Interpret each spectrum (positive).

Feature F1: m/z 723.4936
723.4874 100 (precursor), 549.4890 7 (C33H66NaO4+), 89.0600 5 (C4H9O2+), 550.4925 4, 95.0490 3 (C6H7O+), 398.2426 2, 117.0903 2 (C6H13O2+), 101.0959 2 (C6H13O+),
133.0862 2 (C6H13O3+), 103.0756 1 (C5H11O2+), 551.5012 1, 239.2354 1 (C16H31O+), 81.0701 1 (C6H9+), 87.0444 1 (C4H7O2+), 313.2715 1, 399.2420 1,
389.2163 1, 237.2218 1 (C16H29O+)
Identity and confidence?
Ion formula probably C35H72NaO13+. Another ion of the same compound would help confirm this. (p = 0.74). Retention time: 32.8 min.

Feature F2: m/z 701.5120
95.0490 100 (C6H7O+), 117.0911 71 (C6H13O2+), 59.0488 33 (C3H7O+), 103.0760 31 (C5H11O2+), 89.0594 23 (C4H9O2+), 101.0960 16 (C6H13O+), 161.1178 10 (C8H17O3+), 115.0745 10 (C6H11O2+),
219.1587 10 (C11H23O4+), 87.0440 10 (C4H7O2+), 175.1337 7 (C9H19O3+), 99.0807 7 (C6H11O+), 563.5056 7, 85.0647 6 (C5H9O+), 145.1229 6 (C8H17O2+), 133.0859 6 (C6H13O3+),
205.1459 6, 235.1334 5 (C14H19O3+)
Which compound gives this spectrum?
Likely formula C35H72O13 ([M+H]+, ion C35H73O13+). (p = 0.76). Retention time: 32.8 min.

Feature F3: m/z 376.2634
376.2599 100 (precursor), 302.1867 27 (C17H24N3O2+ (loss of C4H10O)), 293.1865 16 (C16H25N2O3+ (loss of C5H9N)), 292.2023 12 (C16H26N3O2+ from *Nc1cc(NC(=O)C(C)(C)C)cc(NC(=O)C(C)(C)C)c1), 209.1287 9 (C11H17N2O2+), 303.1899 6, 275.1756 4 (C16H23N2O2+ from *c1cc(NC(=O)C(C)(C)C)cc(NC(=O)C(C)(C)C)c1), 358.2494 3 (C21H32N3O2+ (loss of H2O)),
294.1896 3, 218.1287 2 (C12H16N3O+), 219.1134 1 (C12H15N2O2+), 210.1123 1 (C11H16NO3+), 210.1318 1, 359.2517 1, 208.1441 1, 274.1920 1,
304.1935 1, 276.1778 1
Which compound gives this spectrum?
Likely CC(C)(C)C(=O)Nc1cc(NC(=O)C(C)(C)C)cc(NC(=O)C(C)(C)C)c1 (C21H33N3O3, [M+H]+). (p = 0.75). Retention time: 33.2 min.
Candidates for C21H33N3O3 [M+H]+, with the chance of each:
CC(C)(C)C(=O)Nc1cc(NC(=O)C(C)(C)C)cc(NC(=O)C(C)(C)C)c1 (0.75)
none of these (0.25)

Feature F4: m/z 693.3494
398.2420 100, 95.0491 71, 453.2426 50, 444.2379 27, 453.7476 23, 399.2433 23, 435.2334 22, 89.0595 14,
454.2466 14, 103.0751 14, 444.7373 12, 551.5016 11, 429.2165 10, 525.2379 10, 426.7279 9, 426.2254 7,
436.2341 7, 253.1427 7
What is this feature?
Small ions: 89.0595 C4H9O2+. Retention time: 33.5 min.

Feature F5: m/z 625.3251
625.3203 100 (precursor), 437.2148 51, 211.0939 14 (C9H16NaO4+), 438.2189 12, 95.0487 8 (C6H7O+), 227.1279 8 (C12H19O4+), 89.0599 8 (C4H9O2+), 103.0747 2 (C5H11O2+),
439.2200 2, 622.4277 2, 59.0491 2, 212.0974 2, 101.0959 2, 249.1100 2, 415.2332 2, 145.1226 2,
623.4240 2, 125.0955 1
Identity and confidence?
Ion formula probably C30H50NaO12+. Retention time: 32.5 min.

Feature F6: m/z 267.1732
207.1495 100 (C12H19N2O+ (loss of C2H4O2)), 267.1704 59 (precursor), 153.1030 29 (C8H13N2O+), 139.0862 23 (C7H11N2O+), 235.1446 17 (C13H19N2O2+ (loss of CH4O)), 69.0440 16 (C3H5N2+), 152.0944 15 (C8H12N2O+•), 179.1550 13 (C11H19N2+ (loss of C3H4O3)),
208.1525 12, 138.0785 7, 212.1653 6 (C12H22NO2+ (loss of C2HNO)), 239.1758 6 (C13H23N2O2+ (loss of CO)), 151.0861 6 (C8H11N2O+), 83.0607 6 (C4H7N2+), 137.0718 6 (C7H9N2O+), 111.0551 5 (C5H7N2O+),
112.1133 5 (C7H14N+), 238.1295 5
What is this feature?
Ion formula probably C14H23N2O3+. (p = 0.65). Retention time: 32.8 min.

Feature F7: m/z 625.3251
625.3201 100 (precursor), 437.2146 55, 211.0941 18 (C9H16NaO4+), 438.2178 12, 227.1281 11 (C12H19O4+), 95.0490 9 (C6H7O+), 89.0597 6 (C4H9O2+), 439.2213 3,
212.0973 3, 103.0762 2 (C5H11O2+), 623.4222 2, 415.2311 2, 101.0965 2, 622.4236 2, 117.0911 2, 87.0799 2,
228.1320 2, 87.0436 1
Which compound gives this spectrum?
Ion formula probably C30H50NaO12+. Retention time: 32.6 min.

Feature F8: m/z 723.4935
723.4871 100 (precursor), 549.4884 8 (C33H66NaO4+), 95.0492 5 (C6H7O+), 550.4920 4, 89.0594 2 (C4H9O2+), 101.0960 2 (C6H13O+), 398.2419 2, 133.0862 2 (C6H13O3+),
117.0908 2 (C6H13O2+), 101.0597 1 (C5H9O2+), 145.1228 1 (C8H17O2+), 237.2240 1, 551.5006 1, 239.2388 1 (C16H31O+), 721.4498 1, 109.1008 1 (C8H13+),
87.0451 1 (C4H7O2+), 123.0808 1 (C8H11O+)
What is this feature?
Ion formula probably C35H72NaO13+. Another ion of the same compound would help confirm this. (p = 0.70). Retention time: 32.7 min.

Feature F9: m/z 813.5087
253.1438 100 (C14H21O4+), 811.5394 97, 125.0962 91 (C8H13O+), 235.1336 79 (C14H19O3+), 487.2687 30, 217.1226 29 (C14H17O2+), 469.2593 27, 239.1279 25 (C13H19O4+),
247.1325 24 (C15H19O3+), 254.1471 21, 223.1704 20 (C14H23O2+), 387.2173 19 (C23H31O5+), 405.2287 18 (C23H33O6+), 581.3475 18, 505.2793 17 (C28H41O8+), 221.1172 17 (C13H17O3+),
143.1068 16 (C8H15O2+), 451.2488 16
Identity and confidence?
Likely formula C43H72O14 ([M+H]+, ion C43H73O14+). (p = 0.78). Retention time: 32.4 min.

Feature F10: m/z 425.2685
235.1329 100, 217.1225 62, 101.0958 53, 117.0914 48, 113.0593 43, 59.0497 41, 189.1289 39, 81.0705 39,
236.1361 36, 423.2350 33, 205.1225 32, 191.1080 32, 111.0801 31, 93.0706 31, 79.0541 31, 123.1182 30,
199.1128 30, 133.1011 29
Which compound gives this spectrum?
Small ions: 133.1011 C10H13+, 93.0706 C7H9+, 81.0705 C6H9+, 79.0541 C6H7+, 59.0497 C3H7O+. Formula candidates: C22H37N2O6+ (91% of fragment height). Retention time: 33.1 min.

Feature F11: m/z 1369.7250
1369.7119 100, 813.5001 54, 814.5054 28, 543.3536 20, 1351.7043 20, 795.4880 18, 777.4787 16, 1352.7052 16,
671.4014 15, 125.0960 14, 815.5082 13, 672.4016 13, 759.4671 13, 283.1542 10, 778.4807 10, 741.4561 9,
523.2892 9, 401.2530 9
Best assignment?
Mass differences fit H2O to 1351.7043. Retention time: 32.3 min.

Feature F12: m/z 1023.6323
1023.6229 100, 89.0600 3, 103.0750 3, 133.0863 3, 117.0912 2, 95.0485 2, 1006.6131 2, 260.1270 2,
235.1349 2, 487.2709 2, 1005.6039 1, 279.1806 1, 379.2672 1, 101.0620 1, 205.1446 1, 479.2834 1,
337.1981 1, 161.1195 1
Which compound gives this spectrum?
Small ions: 89.0600 C4H9O2+. Often a marker: 89.0600 (polyethylene glycol unit); isomers are possible. Retention time: 32.4 min.

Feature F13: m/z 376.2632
292.2023 100 (C16H26N3O2+ (loss of C5H8O)), 376.2603 64 (precursor), 293.2057 24, 302.1865 17 (C17H24N3O2+ (loss of C4H10O)), 209.1288 15 (C11H17N2O2+), 358.2502 14 (C21H32N3O2+ (loss of H2O)), 293.1870 12 (C16H25N2O3+ (loss of C5H9N)), 218.1288 8 (C12H16N3O+),
208.1452 6 (C11H18N3O+), 275.1765 5 (C16H23N2O2+), 274.1907 5 (C16H24N3O+), 303.1905 4, 123.1173 3, 359.2534 3, 210.1302 3, 282.2803 2
What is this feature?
Tentatively CC(C)(C)C(=O)Nc1cc(NC(=O)C(C)(C)C)cc(NC(=O)C(C)(C)C)c1 (C21H33N3O3, [M+H]+). Likely class: Benzene and substituted derivatives. (p = 0.66). Retention time: 32.7 min.
Candidates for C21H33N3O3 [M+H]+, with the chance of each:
CC(C)(C)C(=O)Nc1cc(NC(=O)C(C)(C)C)cc(NC(=O)C(C)(C)C)c1 (0.66)
CC(C)CC(=O)Nc1cc(NC(=O)C(C)(C)C)cc(NC(=O)C(C)(C)C)c1 (0.04)
none of these (0.30)

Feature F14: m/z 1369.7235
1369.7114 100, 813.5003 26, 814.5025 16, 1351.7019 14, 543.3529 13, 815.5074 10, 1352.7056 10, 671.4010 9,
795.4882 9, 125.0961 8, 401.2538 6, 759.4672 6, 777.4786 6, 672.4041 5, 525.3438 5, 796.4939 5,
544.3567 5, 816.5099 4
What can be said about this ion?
Mass differences fit H2O to 1351.7019. Retention time: 32.1 min.

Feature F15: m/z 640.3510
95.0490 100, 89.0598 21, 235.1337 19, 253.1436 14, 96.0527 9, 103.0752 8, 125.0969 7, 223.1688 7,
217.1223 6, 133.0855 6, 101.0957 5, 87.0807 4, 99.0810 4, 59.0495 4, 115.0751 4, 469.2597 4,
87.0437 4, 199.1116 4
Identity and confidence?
Small ions: 125.0969 C8H13O+, 89.0598 C4H9O2+. Often a marker: 89.0598 (polyethylene glycol unit); isomers are possible. Retention time: 32.1 min.

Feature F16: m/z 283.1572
95.0491 100 (C6H7O+), 221.1652 35, 281.1878 15, 167.1183 10, 67.0543 9 (C5H7+), 222.1671 8, 177.9818 7, 96.0528 5,
83.0852 4 (C6H11+), 69.0700 4, 249.1582 4, 153.1007 3, 193.1702 3, 135.1168 3, 179.1195 3, 166.1099 3,
109.1004 3, 65.0388 2
Annotation?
Ion formula probably C15H23O5+. (p = 0.51). Retention time: 33.0 min.

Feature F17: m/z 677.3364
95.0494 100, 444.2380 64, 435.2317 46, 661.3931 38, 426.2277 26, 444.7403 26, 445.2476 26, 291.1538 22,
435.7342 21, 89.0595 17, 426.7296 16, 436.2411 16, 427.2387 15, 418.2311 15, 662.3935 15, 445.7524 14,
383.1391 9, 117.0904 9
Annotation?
Small ions: 89.0595 C4H9O2+. Often a marker: 89.0595 (polyethylene glycol unit); isomers are possible. Retention time: 32.8 min.

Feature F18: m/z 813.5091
811.5408 100, 253.1438 83 (C14H21O4+), 235.1331 63 (C14H19O3+), 125.0961 63 (C8H13O+), 487.2700 21, 469.2583 19, 239.1282 19 (C13H19O4+), 387.2175 18 (C23H31O5+),
247.1334 18 (C15H19O3+), 254.1473 16, 217.1228 15 (C14H17O2+), 599.3599 13 (C28H55O13+), 143.1072 13 (C8H15O2+), 223.1693 13 (C14H23O2+), 347.2216 12 (C21H31O4+), 405.2261 12 (C23H33O6+),
369.2066 12 (C23H29O4+), 505.2819 12 (C28H41O8+)
What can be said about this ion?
Likely formula C43H72O14 ([M+H]+, ion C43H73O14+). (p = 0.78). Retention time: 32.4 min.

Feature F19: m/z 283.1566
95.0492 100 (C6H7O+), 221.1651 57, 281.1860 14, 222.1680 12, 96.0530 9, 167.1177 8, 67.0544 8 (C5H7+), 125.0709 6,
249.1602 6, 238.1318 4, 177.9824 4, 109.1013 3, 83.0852 3, 166.1116 3, 179.1194 3, 153.1015 2,
81.0706 2
Annotation?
Ion formula probably C15H23O5+. (p = 0.51). Retention time: 33.0 min.

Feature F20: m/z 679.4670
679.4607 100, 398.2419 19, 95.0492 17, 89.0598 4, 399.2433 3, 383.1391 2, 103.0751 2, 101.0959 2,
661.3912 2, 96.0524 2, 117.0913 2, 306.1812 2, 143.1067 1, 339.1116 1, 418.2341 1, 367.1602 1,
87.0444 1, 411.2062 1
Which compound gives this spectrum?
Small ions: 89.0598 C4H9O2+, 87.0444 C4H7O2+. Often a marker: 89.0598 (polyethylene glycol unit); isomers are possible. Retention time: 33.4 min.

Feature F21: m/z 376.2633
376.2600 100 (precursor), 302.1868 26 (C17H24N3O2+ (loss of C4H10O)), 293.1865 15 (C16H25N2O3+ (loss of C5H9N)), 292.2024 13 (C16H26N3O2+ from *Nc1cc(NC(=O)C(C)(C)C)cc(NC(=O)C(C)(C)C)c1), 209.1288 8 (C11H17N2O2+), 303.1900 5, 275.1760 4 (C16H23N2O2+ from *c1cc(NC(=O)C(C)(C)C)cc(NC(=O)C(C)(C)C)c1), 358.2495 3 (C21H32N3O2+ (loss of H2O)),
294.1898 3, 218.1291 2 (C12H16N3O+), 219.1132 1 (C12H15N2O2+), 210.1128 1 (C11H16NO3+), 359.2530 1, 210.1319 1, 208.1448 1, 276.1795 1,
274.1920 1
What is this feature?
Likely CC(C)(C)C(=O)Nc1cc(NC(=O)C(C)(C)C)cc(NC(=O)C(C)(C)C)c1 (C21H33N3O3, [M+H]+). (p = 0.75). Retention time: 33.2 min.
Candidates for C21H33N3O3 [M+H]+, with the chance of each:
CC(C)(C)C(=O)Nc1cc(NC(=O)C(C)(C)C)cc(NC(=O)C(C)(C)C)c1 (0.75)
none of these (0.25)

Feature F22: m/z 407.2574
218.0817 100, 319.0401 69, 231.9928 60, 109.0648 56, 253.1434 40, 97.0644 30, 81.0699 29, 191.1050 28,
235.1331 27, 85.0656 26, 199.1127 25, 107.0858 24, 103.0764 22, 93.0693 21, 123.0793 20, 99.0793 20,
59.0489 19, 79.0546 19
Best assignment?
Small ions: 107.0858 C8H11+, 103.0764 C5H11O2+, 93.0693 C7H9+, 85.0656 C5H9O+, 81.0699 C6H9+, 79.0546 C6H7+, 59.0489 C3H7O+. Retention time: 33.0 min.

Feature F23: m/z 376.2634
292.2018 100 (C16H26N3O2+ (loss of C5H8O)), 376.2599 69 (precursor), 209.1287 27 (C11H17N2O2+), 358.2480 19 (C21H32N3O2+ (loss of H2O)), 302.1867 18 (C17H24N3O2+ (loss of C4H10O)), 293.2055 17, 293.1857 12 (C16H25N2O3+ (loss of C5H9N)), 218.1287 9 (C12H16N3O+),
208.1456 7, 359.2533 6, 275.1761 5 (C16H23N2O2+), 274.1924 4, 210.1329 4, 303.1909 4, 59.0485 2, 294.1903 2,
123.1164 2
What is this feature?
Tentatively CC(C)(C)C(=O)Nc1cc(NC(=O)C(C)(C)C)cc(NC(=O)C(C)(C)C)c1 (C21H33N3O3, [M+H]+). Likely class: Benzene and substituted derivatives. (p = 0.66). Retention time: 32.7 min.
Candidates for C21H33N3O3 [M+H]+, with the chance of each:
CC(C)(C)C(=O)Nc1cc(NC(=O)C(C)(C)C)cc(NC(=O)C(C)(C)C)c1 (0.66)
CC(C)CC(=O)Nc1cc(NC(=O)C(C)(C)C)cc(NC(=O)C(C)(C)C)c1 (0.04)
none of these (0.30)

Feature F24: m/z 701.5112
95.0493 100 (C6H7O+), 117.0910 87 (C6H13O2+), 103.0755 41 (C5H11O2+), 89.0597 31 (C4H9O2+), 59.0489 28 (C3H7O+), 101.0965 25 (C6H13O+), 99.0802 16 (C6H11O+), 115.0763 15 (C6H11O2+),
133.0864 14 (C6H13O3+), 233.1759 12 (C12H25O4+), 101.0589 11 (C5H9O2+), 219.1592 11 (C11H23O4+), 87.0444 10 (C4H7O2+), 235.1322 10 (C14H19O3+), 145.1232 9 (C8H17O2+), 161.1169 9 (C8H17O3+),
563.5059 9, 253.1437 8 (C14H21O4+)
Which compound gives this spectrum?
Likely formula C35H72O13 ([M+H]+, ion C35H73O13+). (p = 0.76). Retention time: 32.8 min.

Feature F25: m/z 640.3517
95.0492 100 (C6H7O+), 253.1432 18 (C14H21O4+), 235.1345 14 (C14H19O3+), 89.0601 13 (C4H9O2+), 103.0760 8 (C5H11O2+), 101.0963 7 (C6H13O+), 133.0862 6 (C6H13O3+), 125.0959 6 (C8H13O+),
283.1541 6 (C15H23O5+), 123.0816 5 (C8H11O+), 96.0524 5, 217.1214 5 (C14H17O2+), 143.1064 4, 237.1848 4, 147.1015 3, 254.1485 3,
99.0801 3, 337.2345 3
Identity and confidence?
Ion formula probably C29H55NO12P+. The call may need more than this one scan. (p = 0.59). Retention time: 32.2 min.

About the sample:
Source: Nocardia
Mass spectrometer: maXis
Preparation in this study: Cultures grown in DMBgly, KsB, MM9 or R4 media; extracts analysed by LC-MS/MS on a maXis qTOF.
Run details: strain: IFM0406; medium: MM9
Study: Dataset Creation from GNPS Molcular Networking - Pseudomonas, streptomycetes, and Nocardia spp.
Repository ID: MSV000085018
